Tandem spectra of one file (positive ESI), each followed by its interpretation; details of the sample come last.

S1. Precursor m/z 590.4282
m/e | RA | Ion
555.3900 | 264 | C31H55O8+ (H2O + NH3 lost)
537.3795 | 113 | C31H53O7+ (2 H2O + NH3 lost)
385.2955 | 183 | C22H41O5+
317.1601 | 151 | C15H25O7+
299.1495 | 481 | C15H23O6+
263.1288 | 47 | C15H19O4+
243.1231 | 43 | C12H19O5+
239.2374 | 61 | C16H31O+
189.1124 | 375 | C9H17O4+
171.1018 | 88 | C9H15O3+
153.0913 | 51 | C9H13O2+
135.0807 | 39 | 
129.0548 | 264 | C6H9O3+
125.0963 | 399 | C8H13O+
123.1172 | 35 | 
111.0443 | 999 | C6H7O2+
109.1014 | 87 | C8H13+
107.0858 | 85 | C8H11+
99.0442 | 31 | 
97.1014 | 352 | C7H13+
95.0857 | 140 | C7H11+
95.0494 | 60 | C6H7O+
85.1015 | 76 | C6H13+
85.0288 | 32 | 
83.0858 | 146 | C6H11+
83.0495 | 276 | C5H7O+
81.0702 | 103 | C6H9+
81.0338 | 257 | C5H5O+
Likely formula C31H56O9 ([M+NH4]+, ion C31H60NO9+). (p = 0.82). RT = 7.4 min

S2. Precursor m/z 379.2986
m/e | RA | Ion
361.3104 | 40 | 
361.2531 | 58 | 
351.2697 | 50 | 
197.1345 | 33 | 
157.1022 | 37 | 
135.1173 | 38 | 
133.1012 | 30 | 
123.1172 | 45 | C9H15+
121.1014 | 37 | 
111.0801 | 32 | 
109.1015 | 112 | C8H13+
98.9843 | 999 | H4O4P+
98.0001 | 100 | 
95.0857 | 132 | C7H11+
93.0701 | 54 | C7H9+
85.1014 | 306 | C6H13+
83.0858 | 70 | C6H11+
81.0702 | 68 | C6H9+
Best ion formula, uncertain: C20H44O4P+. This scan alone may not settle the call. (p = 0.85). RT = 7.4 min.
Structure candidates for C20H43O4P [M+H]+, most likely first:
didecyl hydrogen phosphate, CCCCCCCCCCOP(=O)(O)OCCCCCCCCCC: 0.11
icosyl dihydrogen phosphate, CCCCCCCCCCCCCCCCCCCCOP(=O)(O)O: 0.04
bis(3,7-dimethyloctyl) hydrogen phosphate, CC(C)CCCC(C)CCOP(=O)(O)OCCC(C)CCCC(C)C: 0.04
butan-2-yl hexadecyl hydrogen phosphate, CCCCCCCCCCCCCCCCOP(=O)(O)OC(C)CC: 0.03
tert-butyl hexadecyl hydrogen phosphate, CCCCCCCCCCCCCCCCOP(=O)(O)OC(C)(C)C: 0.03
none of these: 0.75

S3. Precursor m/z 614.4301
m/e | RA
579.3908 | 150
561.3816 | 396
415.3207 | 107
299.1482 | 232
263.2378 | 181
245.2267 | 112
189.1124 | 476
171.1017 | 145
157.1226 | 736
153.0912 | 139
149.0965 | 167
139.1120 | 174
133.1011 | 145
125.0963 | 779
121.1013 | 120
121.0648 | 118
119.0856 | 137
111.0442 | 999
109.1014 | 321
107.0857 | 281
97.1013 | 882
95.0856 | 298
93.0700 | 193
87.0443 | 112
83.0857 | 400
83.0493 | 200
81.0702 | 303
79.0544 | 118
Tentative formulas, best first: C33H60NO9+ 0.14. By mass alone: 171.1017 C9H15O3+, 157.1226 C9H17O2+, 149.0965 C10H13O+, 139.1120 C9H15O+, 133.1011 C10H13+, 125.0963 C8H13O+, 121.1013 C9H13+, 121.0648 C8H9O+, 119.0856 C9H11+, 111.0442 C6H7O2+, 109.1014 C8H13+, 107.0857 C8H11+, 97.1013 C7H13+, 95.0856 C7H11+, 93.0700 C7H9+, 87.0443 C4H7O2+, 83.0857 C6H11+, 83.0493 C5H7O+, 81.0702 C6H9+, 79.0544 C6H7+. RT = 7.5 min

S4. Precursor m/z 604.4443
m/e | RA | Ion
569.4080 | 186 | C32H57O8+ (H2O + NH3 lost)
551.4019 | 92 | 
441.3228 | 95 | C25H45O6+
385.2940 | 61 | C22H41O5+
331.1750 | 83 | C16H27O7+
313.2737 | 64 | C19H37O3+
313.1652 | 360 | C16H25O6+
203.1281 | 328 | C10H19O4+
185.1173 | 55 | C10H17O3+
185.0809 | 80 | C9H13O4+
149.0963 | 54 | C10H13O+
139.1119 | 326 | C9H15O+
129.0548 | 267 | C6H9O3+
125.0962 | 65 | C8H13O+
121.1014 | 211 | C9H13+
111.0443 | 999 | C6H7O2+
109.1012 | 105 | C8H13+
97.1013 | 136 | C7H13+
97.0649 | 63 | C6H9O+
95.0857 | 213 | C7H11+
95.0492 | 71 | C6H7O+
93.0700 | 95 | C7H9+
85.1014 | 81 | C6H13+
83.0857 | 85 | C6H11+
83.0494 | 332 | C5H7O+
81.0702 | 215 | C6H9+
81.0338 | 234 | C5H5O+
79.0548 | 55 | C6H7+
Likely formula C32H58O9 ([M+NH4]+, ion C32H62NO9+). (p = 0.77). RT = 7.5 min

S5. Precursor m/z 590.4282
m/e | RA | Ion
555.3903 | 214 | C31H55O8+ (H2O + NH3 lost)
537.3791 | 132 | C31H53O7+ (2 H2O + NH3 lost)
385.2954 | 210 | C22H41O5+
317.1600 | 115 | C15H25O7+
299.1493 | 444 | C15H23O6+
263.1281 | 50 | C15H19O4+
243.1234 | 34 | 
239.2375 | 49 | C16H31O+
189.1123 | 392 | C9H17O4+
171.1018 | 98 | C9H15O3+
153.0912 | 51 | C9H13O2+
143.1067 | 33 | 
135.0803 | 44 | C9H11O+
129.0547 | 333 | C6H9O3+
125.0963 | 400 | C8H13O+
111.0442 | 999 | C6H7O2+
109.1013 | 74 | C8H13+
107.0858 | 63 | C8H11+
99.0443 | 32 | 
97.1013 | 311 | C7H13+
95.0857 | 97 | C7H11+
93.0336 | 42 | C6H5O+
85.1016 | 53 | C6H13+
85.0287 | 51 | C4H5O2+
83.0858 | 138 | C6H11+
83.0494 | 260 | C5H7O+
81.0701 | 76 | C6H9+
81.0338 | 102 | C5H5O+
Likely formula C31H56O9 ([M+NH4]+, ion C31H60NO9+). (p = 0.82). RT = 7.5 min

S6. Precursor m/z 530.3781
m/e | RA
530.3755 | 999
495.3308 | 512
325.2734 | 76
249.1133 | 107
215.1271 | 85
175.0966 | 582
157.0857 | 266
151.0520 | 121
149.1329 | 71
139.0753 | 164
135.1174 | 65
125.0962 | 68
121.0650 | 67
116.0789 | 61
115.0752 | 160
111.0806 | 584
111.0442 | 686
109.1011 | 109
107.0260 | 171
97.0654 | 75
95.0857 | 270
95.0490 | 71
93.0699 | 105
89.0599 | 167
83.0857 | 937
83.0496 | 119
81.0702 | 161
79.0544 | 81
By mass alone: 149.1329 C11H17+, 135.1174 C10H15+, 125.0962 C8H13O+, 121.0650 C8H9O+, 111.0806 C7H11O+, 111.0442 C6H7O2+, 109.1011 C8H13+, 97.0654 C6H9O+, 95.0857 C7H11+, 93.0699 C7H9+, 89.0599 C4H9O2+, 83.0857 C6H11+, 83.0496 C5H7O+, 81.0702 C6H9+, 79.0544 C6H7+. Commonly read as 89.0599 (polyethylene glycol unit), though other structures fit. RT = 7.5 min

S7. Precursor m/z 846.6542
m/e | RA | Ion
520.7411 | 43 | 
309.0791 | 51 | 
257.2489 | 55 | C16H33O2+
257.1765 | 88 | 
231.1948 | 99 | C13H27O3+
227.1272 | 63 | C12H19O4+
175.1339 | 59 | C9H19O3+
173.1538 | 710 | C10H21O2+
133.0860 | 93 | C6H13O3+
125.0960 | 51 | C8H13O+
117.0911 | 527 | C6H13O2+
115.1120 | 520 | C7H15O+
115.0755 | 75 | C6H11O2+
111.0446 | 37 | 
109.1013 | 59 | C8H13+
105.0698 | 41 | C8H9+
101.0959 | 77 | C6H13O+
99.0806 | 42 | C6H11O+
97.1014 | 84 | C7H13+
95.0860 | 80 | C7H11+
89.0599 | 581 | C4H9O2+
87.0442 | 999 | C4H7O2+
85.1014 | 237 | C6H13+
83.0860 | 53 | C6H11+
81.0702 | 84 | C6H9+
79.0544 | 39 | 
Likely formula C43H88O14 ([M+NH4]+, ion C43H92NO14+). Likely class: Organooxygen compounds. (p = 0.73). RT = 7.5 min.
Structure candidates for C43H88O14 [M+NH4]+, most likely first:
CCCCOC(C)COC(C)COC(C)COC(C)COC(C)COC(C)COC(C)COC(C)COC(C)COC(C)COC(C)COC(C)COC(C)CO: 0.05
CCCCOCC(C)OCC(C)OCC(C)OCC(C)OCC(C)OCC(C)OCC(C)OCC(C)OCC(C)OCC(C)OCC(C)OCC(C)OCC(C)O (in silico): 0.04
CCCCOCCCOCCCOCCCOCCCOCCCOCCCOCCCOCCCOCCCOCCCOCCCOCCCOCCCO: 0.03
none of these: 0.88

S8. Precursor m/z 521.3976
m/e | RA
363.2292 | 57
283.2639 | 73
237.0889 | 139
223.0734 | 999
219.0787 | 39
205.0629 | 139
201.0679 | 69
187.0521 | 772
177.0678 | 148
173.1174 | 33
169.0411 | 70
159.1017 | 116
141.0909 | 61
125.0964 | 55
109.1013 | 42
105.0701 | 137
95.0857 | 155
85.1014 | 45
Tentative formulas, best first: C28H58O6P+ 0.37. By mass alone: 159.1017 C8H15O3+, 125.0964 C8H13O+, 105.0701 C8H9+, 95.0857 C7H11+. RT = 7.5 min

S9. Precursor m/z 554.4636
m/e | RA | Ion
537.4404 | 116 | 
433.2616 | 45 | 
371.1003 | 43 | 
355.0702 | 163 | 
327.2015 | 113 | C14H31O8+
299.2957 | 32 | 
299.0621 | 183 | 
285.0104 | 174 | 
225.0433 | 136 | 
223.0644 | 100 | 
177.1124 | 162 | 
163.1118 | 43 | C11H15O+
151.0755 | 107 | C9H11O2+
145.1015 | 36 | 
133.0861 | 546 | 
109.0652 | 37 | 
97.1013 | 52 | C7H13+
97.0651 | 35 | 
95.0855 | 41 | C7H11+
91.0577 | 117 | 
89.0599 | 999 | 
87.0445 | 41 | C4H7O2+
85.1014 | 177 | C6H13+
83.0858 | 50 | C6H11+
81.0701 | 48 | C6H9+
Tentatively CCCCCCCCCCCCCCCOCCOCCOCCOCCOCCOCCOCCO or a related isomer (C29H60O8, [M+NH4]+). Likely class: Organooxygen compounds. (p = 0.51). RT = 7.6 min.
Structure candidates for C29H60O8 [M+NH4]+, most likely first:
CCCCCCCCCCCCCCCOCCOCCOCCOCCOCCOCCOCCO: 0.42
none of these: 0.58

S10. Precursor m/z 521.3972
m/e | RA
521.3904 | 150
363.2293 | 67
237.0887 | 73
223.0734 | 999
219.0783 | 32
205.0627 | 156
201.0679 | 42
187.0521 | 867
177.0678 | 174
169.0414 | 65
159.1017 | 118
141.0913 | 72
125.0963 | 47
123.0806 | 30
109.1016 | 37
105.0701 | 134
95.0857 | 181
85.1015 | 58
Tentative formulas, best first: C28H58O6P+ 0.82. If right, neutral C28H57O6P, [M+H]+. If C28H58O6P+: assigned ions: 363.2293 C18H36O5P+, 237.0887 C9H18O5P+, 223.0734 C8H16O5P+, 205.0627 C8H14O4P+, 201.0679 C9H14O3P+, 187.0521 C8H12O3P+, 177.0678 C7H14O3P+, 159.1017 C8H15O3+, 141.0913 C8H13O2+, 125.0963 C8H13O+, 105.0701 C8H9+, 95.0857 C7H11+, 85.1015 C6H13+. RT = 7.6 min

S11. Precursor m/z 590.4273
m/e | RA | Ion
555.3909 | 337 | C31H55O8+ (H2O + NH3 lost)
537.3804 | 169 | C31H53O7+ (2 H2O + NH3 lost)
413.3264 | 192 | C24H45O5+
299.1486 | 146 | C15H23O6+
289.1276 | 113 | C13H21O7+
271.1188 | 261 | C13H19O6+
189.1114 | 119 | C9H17O4+
161.0811 | 132 | C7H13O4+
143.0706 | 526 | C7H11O3+
129.0548 | 265 | C6H9O3+
125.0963 | 215 | C8H13O+
125.0598 | 209 | C7H9O2+
123.1170 | 91 | C9H15+
111.0441 | 999 | C6H7O2+
109.1013 | 256 | C8H13+
107.0859 | 77 | C8H11+
97.1015 | 234 | C7H13+
97.0650 | 132 | C6H9O+
95.0856 | 270 | C7H11+
95.0490 | 80 | C6H7O+
93.0699 | 84 | C7H9+
85.1013 | 128 | C6H13+
85.0287 | 91 | C4H5O2+
83.0858 | 144 | C6H11+
83.0495 | 358 | C5H7O+
81.0701 | 189 | C6H9+
81.0338 | 251 | C5H5O+
79.0542 | 87 | C6H7+
Likely formula C31H56O9 ([M+NH4]+, ion C31H60NO9+). This scan alone may not settle the call. (p = 0.76). RT = 7.7 min

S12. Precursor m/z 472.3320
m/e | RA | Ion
375.3477 | 533 | C22H47O4+ (H3NO3S lost)
151.0967 | 635 | C6H15O4+
133.0861 | 264 | C6H13O3+
107.0703 | 61 | C4H11O3+
89.0599 | 999 | C4H9O2+
85.1014 | 160 | C6H13+
Tentatively 2-[2-(2-hexadecoxyethoxy)ethoxy]ethyl hydrogen sulfate, CCCCCCCCCCCCCCCCOCCOCCOCCOS(=O)(=O)O or a related isomer (C22H46O7S, [M+NH4]+). Likely class: Organic sulfuric acids and derivatives. (p = 0.65). RT = 7.7 min.
Structure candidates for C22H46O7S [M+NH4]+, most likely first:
2-[2-(2-hexadecoxyethoxy)ethoxy]ethyl hydrogen sulfate, CCCCCCCCCCCCCCCCOCCOCCOCCOS(=O)(=O)O: 0.65
none of these: 0.35

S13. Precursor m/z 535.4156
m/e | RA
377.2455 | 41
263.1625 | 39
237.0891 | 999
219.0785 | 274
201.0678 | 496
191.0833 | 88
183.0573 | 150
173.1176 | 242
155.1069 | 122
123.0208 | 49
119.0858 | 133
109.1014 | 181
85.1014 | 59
By mass alone: 173.1176 C9H17O3+, 155.1069 C9H15O2+, 119.0858 C9H11+, 109.1014 C8H13+, 85.1014 C6H13+. RT = 7.7 min

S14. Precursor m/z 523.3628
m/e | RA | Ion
523.3616 | 999 | C28H52NaO7+ (precursor)
443.3620 | 315 | 
442.3601 | 18 | 
441.3557 | 359 | C24H50NaO5+ (C4H2O2 lost)
313.2743 | 70 | C19H37O3+
267.1212 | 33 | C12H20NaO5+
211.0945 | 183 | C9H16NaO4+
121.1014 | 12 | 
109.1014 | 17 | C8H13+
97.1013 | 11 | 
95.0856 | 30 | C7H11+
81.0702 | 25 | C6H9+
Best ion formula, uncertain: C28H52NaO7+. RT = 7.7 min

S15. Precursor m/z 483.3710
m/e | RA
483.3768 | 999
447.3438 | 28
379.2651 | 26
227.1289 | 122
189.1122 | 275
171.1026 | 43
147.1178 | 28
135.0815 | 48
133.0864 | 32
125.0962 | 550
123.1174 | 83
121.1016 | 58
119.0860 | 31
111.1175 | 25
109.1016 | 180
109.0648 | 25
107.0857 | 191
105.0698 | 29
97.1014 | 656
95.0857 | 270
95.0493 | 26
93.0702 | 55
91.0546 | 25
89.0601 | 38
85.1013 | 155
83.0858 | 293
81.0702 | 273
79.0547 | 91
Tentative formulas, best first: C28H51O6+ 0.43. By mass alone: 171.1026 C9H15O3+, 125.0962 C8H13O+, 123.1174 C9H15+, 121.1016 C9H13+, 109.1016 C8H13+, 107.0857 C8H11+, 97.1014 C7H13+, 95.0857 C7H11+, 93.0702 C7H9+, 89.0601 C4H9O2+, 85.1013 C6H13+, 83.0858 C6H11+, 81.0702 C6H9+, 79.0547 C6H7+. RT = 7.7 min

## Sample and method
Study organism: Homo sapiens
Mass spectrometer: Q Exactive
Study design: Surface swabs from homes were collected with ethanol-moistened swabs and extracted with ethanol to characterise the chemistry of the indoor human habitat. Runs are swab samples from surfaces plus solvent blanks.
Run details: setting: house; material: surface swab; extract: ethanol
Project: Homechem LCMS data
Tags: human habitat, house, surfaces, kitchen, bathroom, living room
